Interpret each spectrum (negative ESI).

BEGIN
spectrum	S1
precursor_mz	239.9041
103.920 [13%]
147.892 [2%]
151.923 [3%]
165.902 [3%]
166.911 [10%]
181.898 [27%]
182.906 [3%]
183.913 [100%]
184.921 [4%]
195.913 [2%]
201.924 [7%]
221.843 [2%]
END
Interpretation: Likely inorganic or metal-containing ion. Energy setting: 20.

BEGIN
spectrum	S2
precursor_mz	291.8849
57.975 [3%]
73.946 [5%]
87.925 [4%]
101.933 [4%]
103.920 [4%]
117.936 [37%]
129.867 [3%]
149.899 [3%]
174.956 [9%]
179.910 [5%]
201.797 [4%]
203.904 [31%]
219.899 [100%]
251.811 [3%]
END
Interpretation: Likely inorganic or metal-containing ion. Energy setting: 25.

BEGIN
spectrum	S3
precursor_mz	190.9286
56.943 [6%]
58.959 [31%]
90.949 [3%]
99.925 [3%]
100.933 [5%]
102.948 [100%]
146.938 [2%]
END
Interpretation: Likely inorganic or metal-containing ion. Energy setting: 30.

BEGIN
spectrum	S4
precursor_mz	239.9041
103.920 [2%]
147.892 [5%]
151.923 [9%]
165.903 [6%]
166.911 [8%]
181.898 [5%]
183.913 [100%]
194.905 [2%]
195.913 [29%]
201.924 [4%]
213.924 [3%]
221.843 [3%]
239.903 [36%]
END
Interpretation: Likely inorganic or metal-containing ion. Energy setting: 10.

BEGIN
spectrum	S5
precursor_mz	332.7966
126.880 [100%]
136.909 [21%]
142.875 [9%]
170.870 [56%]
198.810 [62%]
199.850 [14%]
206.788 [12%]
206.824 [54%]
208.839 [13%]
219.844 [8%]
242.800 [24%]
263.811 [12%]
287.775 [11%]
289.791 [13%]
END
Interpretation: Likely inorganic or metal-containing ion. Energy setting: 25.

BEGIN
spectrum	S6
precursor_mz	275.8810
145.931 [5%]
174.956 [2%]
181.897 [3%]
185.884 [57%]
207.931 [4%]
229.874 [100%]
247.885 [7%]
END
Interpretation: Likely inorganic or metal-containing ion. Energy setting: 15.

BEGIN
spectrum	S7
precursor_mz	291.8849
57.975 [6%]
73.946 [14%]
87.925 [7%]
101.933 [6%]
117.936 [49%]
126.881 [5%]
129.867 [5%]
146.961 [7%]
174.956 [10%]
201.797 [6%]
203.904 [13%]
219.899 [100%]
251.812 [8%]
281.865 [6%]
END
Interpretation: Likely inorganic or metal-containing ion. Energy setting: 30.

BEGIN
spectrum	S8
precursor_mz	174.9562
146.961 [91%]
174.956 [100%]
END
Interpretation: Reads as calcium adduct ion (CaC3H3O6-). Energy setting: 10.

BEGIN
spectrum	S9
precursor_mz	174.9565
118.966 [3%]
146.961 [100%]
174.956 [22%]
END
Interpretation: Reads as calcium adduct ion (CaC3H3O6-). Energy setting: 15.

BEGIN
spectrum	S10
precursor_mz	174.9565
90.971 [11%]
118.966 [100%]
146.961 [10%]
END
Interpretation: Likely inorganic or metal-containing ion. Energy setting: 40.

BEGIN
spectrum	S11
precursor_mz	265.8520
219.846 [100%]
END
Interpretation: Likely inorganic or metal-containing ion. A better scan would help confirm this. Energy setting: 15.

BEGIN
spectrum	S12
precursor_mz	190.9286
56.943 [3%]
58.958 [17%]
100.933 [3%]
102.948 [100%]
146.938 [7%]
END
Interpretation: Likely inorganic or metal-containing ion. Energy setting: 25.

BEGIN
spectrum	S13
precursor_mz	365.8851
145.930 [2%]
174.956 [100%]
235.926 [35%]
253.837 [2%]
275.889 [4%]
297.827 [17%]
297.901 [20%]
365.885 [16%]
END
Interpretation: Likely inorganic or metal-containing ion. Energy setting: 10.

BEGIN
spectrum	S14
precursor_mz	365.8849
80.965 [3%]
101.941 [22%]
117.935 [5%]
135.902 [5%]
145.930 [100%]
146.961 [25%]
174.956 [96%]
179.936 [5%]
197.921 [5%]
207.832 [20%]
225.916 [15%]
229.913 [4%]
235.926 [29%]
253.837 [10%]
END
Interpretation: Likely inorganic or metal-containing ion. Energy setting: 25.

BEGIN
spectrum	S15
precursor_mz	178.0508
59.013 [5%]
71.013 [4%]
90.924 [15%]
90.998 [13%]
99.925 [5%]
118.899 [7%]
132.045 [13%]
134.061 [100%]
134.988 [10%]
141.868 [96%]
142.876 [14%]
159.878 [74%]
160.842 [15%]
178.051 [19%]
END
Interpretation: Ion formula C9H8NO3-; adduct and structure open. Much of the strong signal is not assigned to this ion. Energy setting: 30.

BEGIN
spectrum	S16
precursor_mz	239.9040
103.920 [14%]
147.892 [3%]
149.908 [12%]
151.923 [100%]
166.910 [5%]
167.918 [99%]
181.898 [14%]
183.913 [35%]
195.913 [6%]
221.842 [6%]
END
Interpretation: Likely inorganic or metal-containing ion. Energy setting: 25.

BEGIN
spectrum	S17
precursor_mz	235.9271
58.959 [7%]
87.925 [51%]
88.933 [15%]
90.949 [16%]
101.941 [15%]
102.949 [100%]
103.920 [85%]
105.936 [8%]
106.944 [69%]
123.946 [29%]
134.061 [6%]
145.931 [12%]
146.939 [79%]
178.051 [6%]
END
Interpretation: Likely inorganic or metal-containing ion. Energy setting: 30.

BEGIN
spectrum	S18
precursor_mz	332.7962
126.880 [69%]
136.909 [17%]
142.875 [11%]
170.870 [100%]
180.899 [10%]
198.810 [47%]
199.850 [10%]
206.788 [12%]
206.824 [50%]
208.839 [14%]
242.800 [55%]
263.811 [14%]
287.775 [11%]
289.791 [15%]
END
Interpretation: Likely inorganic or metal-containing ion. Energy setting: 20.

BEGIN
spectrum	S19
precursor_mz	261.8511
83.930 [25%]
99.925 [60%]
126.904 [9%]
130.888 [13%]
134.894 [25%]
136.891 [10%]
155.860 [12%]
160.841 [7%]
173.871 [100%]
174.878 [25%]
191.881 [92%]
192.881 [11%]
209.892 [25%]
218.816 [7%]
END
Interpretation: Likely inorganic or metal-containing ion. Energy setting: 25.

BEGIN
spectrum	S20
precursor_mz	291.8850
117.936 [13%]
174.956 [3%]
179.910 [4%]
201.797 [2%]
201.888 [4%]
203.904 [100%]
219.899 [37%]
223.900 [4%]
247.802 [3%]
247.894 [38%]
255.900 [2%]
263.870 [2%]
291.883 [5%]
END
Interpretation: Likely inorganic or metal-containing ion. Energy setting: 15.

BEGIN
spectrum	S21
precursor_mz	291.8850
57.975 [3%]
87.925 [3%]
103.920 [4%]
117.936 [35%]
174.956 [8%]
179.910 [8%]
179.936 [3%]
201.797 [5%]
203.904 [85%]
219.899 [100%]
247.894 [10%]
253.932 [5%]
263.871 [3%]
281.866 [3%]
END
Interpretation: Likely inorganic or metal-containing ion. Energy setting: 20.

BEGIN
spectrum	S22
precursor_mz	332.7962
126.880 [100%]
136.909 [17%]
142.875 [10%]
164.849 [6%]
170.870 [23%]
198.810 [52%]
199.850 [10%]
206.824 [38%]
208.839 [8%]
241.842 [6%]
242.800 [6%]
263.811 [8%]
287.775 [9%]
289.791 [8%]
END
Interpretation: Likely inorganic or metal-containing ion. Energy setting: 30.

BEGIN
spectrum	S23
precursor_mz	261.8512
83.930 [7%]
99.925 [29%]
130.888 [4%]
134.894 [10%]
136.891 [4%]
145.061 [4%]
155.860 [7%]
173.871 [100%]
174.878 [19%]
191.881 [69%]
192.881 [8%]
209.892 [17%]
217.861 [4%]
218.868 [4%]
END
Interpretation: Likely inorganic or metal-containing ion. Energy setting: 20.

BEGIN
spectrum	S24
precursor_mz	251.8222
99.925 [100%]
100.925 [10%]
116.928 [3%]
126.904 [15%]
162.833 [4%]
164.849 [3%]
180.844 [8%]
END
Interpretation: Likely inorganic or metal-containing ion. A better scan would help confirm this. Energy setting: 50.

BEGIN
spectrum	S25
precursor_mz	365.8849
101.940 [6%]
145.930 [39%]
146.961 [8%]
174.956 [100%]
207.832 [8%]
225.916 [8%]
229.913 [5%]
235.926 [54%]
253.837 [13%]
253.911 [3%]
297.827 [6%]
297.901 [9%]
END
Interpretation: Likely inorganic or metal-containing ion. Energy setting: 20.

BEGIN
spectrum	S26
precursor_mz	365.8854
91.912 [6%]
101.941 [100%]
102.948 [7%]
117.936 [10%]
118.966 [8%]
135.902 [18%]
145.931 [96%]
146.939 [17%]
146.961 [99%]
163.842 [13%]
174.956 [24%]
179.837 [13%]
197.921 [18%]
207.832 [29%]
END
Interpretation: Likely inorganic or metal-containing ion. Energy setting: 40.

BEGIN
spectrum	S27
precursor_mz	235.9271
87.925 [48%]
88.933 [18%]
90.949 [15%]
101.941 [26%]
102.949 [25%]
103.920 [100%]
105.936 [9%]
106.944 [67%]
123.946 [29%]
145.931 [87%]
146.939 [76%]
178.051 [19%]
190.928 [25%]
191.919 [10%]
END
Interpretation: Likely inorganic or metal-containing ion. Energy setting: 20.

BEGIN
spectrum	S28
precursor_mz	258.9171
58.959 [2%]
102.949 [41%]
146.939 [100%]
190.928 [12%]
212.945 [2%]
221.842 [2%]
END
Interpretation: Likely inorganic or metal-containing ion. Energy setting: 20.

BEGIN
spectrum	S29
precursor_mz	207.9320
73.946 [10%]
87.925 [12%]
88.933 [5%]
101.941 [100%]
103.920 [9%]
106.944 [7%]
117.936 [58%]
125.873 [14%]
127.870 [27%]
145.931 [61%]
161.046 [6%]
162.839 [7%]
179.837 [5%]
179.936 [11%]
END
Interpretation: Likely inorganic or metal-containing ion. Energy setting: 20.

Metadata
Species named by the depositors: Homo sapiens
Study: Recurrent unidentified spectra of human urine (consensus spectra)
